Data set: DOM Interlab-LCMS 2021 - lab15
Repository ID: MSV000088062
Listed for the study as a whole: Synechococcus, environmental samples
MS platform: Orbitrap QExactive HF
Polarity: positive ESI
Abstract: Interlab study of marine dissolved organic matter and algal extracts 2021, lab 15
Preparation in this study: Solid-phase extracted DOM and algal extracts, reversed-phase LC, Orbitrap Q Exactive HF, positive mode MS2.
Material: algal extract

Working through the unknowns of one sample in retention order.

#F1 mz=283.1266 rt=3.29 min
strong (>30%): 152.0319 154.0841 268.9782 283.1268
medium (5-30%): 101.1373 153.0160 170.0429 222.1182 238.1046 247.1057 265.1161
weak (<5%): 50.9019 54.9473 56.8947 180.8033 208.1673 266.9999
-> [M+Na]+ of C11H20N2O5; a weak lead is gamma-Glutamylleucine, CC(C)CC(NC(=O)CCC(N)C(=O)O)C(=O)O or something close to it. Likely class: Carboxylic acids and derivatives.
Ranked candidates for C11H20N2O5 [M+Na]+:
- gamma-Glutamylleucine, CC(C)CC(NC(=O)CCC(N)C(=O)O)C(=O)O 7%
- gamma-Glu-Ile, CCC(C)C(NC(=O)CCC(N)C(=O)O)C(=O)O 5%
- none of these 88%
Fragment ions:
- 152.0319: C5H7NNaO3+ loss of C6H13NO2
- 153.0160: C5H6NaO4+ loss of C6H14N2O
- 154.0841: C6H13NNaO2+ loss of C5H7NO3
- 170.0429: C5H9NNaO4+ loss of C6H11NO
- 265.1161: C11H18N2NaO4+ loss of H2O
- 283.1268: C11H20N2NaO5+ precursor

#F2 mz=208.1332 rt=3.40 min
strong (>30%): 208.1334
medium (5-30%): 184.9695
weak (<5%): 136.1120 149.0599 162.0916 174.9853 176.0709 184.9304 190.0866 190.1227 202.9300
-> Tentative composition C12H18NO2+. This spectrum alone may not be enough to confirm it.

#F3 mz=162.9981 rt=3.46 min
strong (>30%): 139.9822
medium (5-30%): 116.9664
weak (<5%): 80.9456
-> Reads as inorganic or metal-containing ion.

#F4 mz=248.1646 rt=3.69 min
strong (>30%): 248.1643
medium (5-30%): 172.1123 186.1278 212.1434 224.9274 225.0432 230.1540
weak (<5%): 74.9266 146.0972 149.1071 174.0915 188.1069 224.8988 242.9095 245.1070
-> Ion C15H22NO2+, likely [M+H]+ of C15H21NO2; structure open.
Fragment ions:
- 146.0972: C10H12N+ loss of C5H10O2
- 172.1123: C12H14N+ loss of C3H8O2
- 174.0915: C11H12NO+ loss of C4H10O
- 186.1278: C13H16N+ loss of C2H6O2
- 188.1069: C12H14NO+ loss of C3H8O
- 212.1434: C15H18N+ loss of 2 H2O
- 230.1540: C15H20NO+ loss of H2O
- 248.1643: C15H22NO2+ precursor

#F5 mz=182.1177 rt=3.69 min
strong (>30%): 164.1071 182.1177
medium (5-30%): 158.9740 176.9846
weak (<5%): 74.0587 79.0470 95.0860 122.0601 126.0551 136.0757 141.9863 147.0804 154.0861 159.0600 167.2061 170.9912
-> Ion C10H16NO2+, likely [M+H]+ of C10H15NO2; structure open.

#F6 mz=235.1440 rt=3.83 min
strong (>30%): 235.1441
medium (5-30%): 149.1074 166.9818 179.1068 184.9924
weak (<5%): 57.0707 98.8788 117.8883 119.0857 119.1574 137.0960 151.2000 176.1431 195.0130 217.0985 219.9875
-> Tentative composition C13H19N2O2+. Another ion of the same compound would help confirm this.

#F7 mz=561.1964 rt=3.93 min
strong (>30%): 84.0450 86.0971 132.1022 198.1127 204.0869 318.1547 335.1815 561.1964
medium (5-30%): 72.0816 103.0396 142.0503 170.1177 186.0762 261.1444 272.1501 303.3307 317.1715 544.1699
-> Tentative composition C20H37N2O14S+.
Fragment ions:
- 72.0816: C4H10N+
- 84.0450: C4H6NO+
- 86.0971: C5H12N+
- 103.0396: C4H7O3+
- 132.1022: C6H14NO2+
- 142.0503: C6H8NO3+
- 170.1177: C9H16NO2+
- 186.0762: C8H12NO4+
- 198.1127: C10H16NO3+
- 204.0869: C8H14NO5+
- 261.1444: C11H21N2O5+
- 272.1501: C13H22NO5+
- 317.1715: C14H25N2O6+
- 318.1547: C14H24NO7+
- 335.1815: C14H27N2O7+
- 544.1699: C20H34NO14S+ loss of NH3
- 561.1964: C20H37N2O14S+ precursor

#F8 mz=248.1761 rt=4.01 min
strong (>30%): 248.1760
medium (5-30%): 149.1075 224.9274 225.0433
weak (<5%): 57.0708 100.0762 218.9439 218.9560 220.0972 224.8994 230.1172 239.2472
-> Small ions: 149.1075 C9H13N2+, 100.0762 C5H10NO+. No formula scored well. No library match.
